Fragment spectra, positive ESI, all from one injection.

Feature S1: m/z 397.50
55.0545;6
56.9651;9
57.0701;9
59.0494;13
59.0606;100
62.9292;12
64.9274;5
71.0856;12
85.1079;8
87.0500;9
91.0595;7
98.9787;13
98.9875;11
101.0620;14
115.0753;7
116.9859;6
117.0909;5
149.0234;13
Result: Likely inorganic or metal-containing ion. A better scan would help confirm this. Elutes at 4.7 min.

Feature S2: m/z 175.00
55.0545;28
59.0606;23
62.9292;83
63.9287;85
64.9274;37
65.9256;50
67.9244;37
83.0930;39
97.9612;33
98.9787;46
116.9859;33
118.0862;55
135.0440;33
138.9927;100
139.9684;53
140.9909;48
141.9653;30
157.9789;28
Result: Likely inorganic or metal-containing ion. A better scan would help confirm this. Elutes at 4.7 min.

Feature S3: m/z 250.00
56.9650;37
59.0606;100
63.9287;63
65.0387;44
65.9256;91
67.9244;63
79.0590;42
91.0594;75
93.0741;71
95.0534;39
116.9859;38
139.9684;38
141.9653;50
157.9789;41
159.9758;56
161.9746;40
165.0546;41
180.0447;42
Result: Likely inorganic or metal-containing ion. A better scan would help confirm this. Elutes at 4.7 min.

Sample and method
MS platform: Q Exactive HF-X
Study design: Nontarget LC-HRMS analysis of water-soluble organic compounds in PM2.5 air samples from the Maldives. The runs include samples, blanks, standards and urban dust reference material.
Run type: blank
Dataset: MCOH LC-Orbitrap HRMS ESI+ WSOC Dataset
Keywords: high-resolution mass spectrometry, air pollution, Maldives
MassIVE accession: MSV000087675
